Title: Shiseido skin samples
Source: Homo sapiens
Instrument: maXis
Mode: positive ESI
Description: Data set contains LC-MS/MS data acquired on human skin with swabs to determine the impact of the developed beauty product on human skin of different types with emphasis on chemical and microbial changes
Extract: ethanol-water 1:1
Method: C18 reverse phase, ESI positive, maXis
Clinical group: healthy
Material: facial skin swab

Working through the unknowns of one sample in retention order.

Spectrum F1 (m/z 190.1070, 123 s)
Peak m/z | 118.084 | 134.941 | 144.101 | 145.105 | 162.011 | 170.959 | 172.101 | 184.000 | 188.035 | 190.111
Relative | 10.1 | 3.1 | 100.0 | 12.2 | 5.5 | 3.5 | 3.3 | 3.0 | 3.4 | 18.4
label | - | - | C7H14NO2+ (CH2O2 lost) | - | - | - | - | - | - | -
Ion formula C8H16NO4+; adduct and structure open. A better scan would help confirm this. (p = 0.98)

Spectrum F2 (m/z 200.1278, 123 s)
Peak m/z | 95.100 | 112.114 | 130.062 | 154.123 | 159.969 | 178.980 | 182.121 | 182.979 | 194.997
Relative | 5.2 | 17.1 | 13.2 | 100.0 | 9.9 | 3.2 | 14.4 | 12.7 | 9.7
label | - | - | - | C9H16NO+ (CH2O2 lost) | - | - | - | - | -
C10H18NO3+; most likely C10H17NO3 as [M+H]+. No structure assigned. A better scan would help confirm this. (p = 0.91).
Ranked candidates for C10H17NO3 [M+H]+: 4-(acetamidomethyl)cyclohexane-1-carboxylic acid, CC(=O)NCC1CCC(C(=O)O)CC1: 25% | 1-acetamido-4-methylcyclohexane-1-carboxylic acid, CC(=O)NC1(C(=O)O)CCC(C)CC1: 6% | 2-acetamido-2-cyclohexylacetic acid, CC(=O)NC(C(=O)O)C1CCCCC1: 5% | other: 64%

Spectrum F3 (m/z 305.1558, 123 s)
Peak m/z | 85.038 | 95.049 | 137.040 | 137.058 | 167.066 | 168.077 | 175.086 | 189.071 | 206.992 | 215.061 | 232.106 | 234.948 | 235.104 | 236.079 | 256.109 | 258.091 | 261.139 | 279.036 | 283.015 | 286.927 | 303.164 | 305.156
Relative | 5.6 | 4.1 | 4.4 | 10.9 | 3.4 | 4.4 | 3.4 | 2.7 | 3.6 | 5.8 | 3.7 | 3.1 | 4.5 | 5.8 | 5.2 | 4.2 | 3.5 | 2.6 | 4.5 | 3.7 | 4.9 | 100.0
Tentative composition C12H26NaO7+. This ion alone may not settle the call.
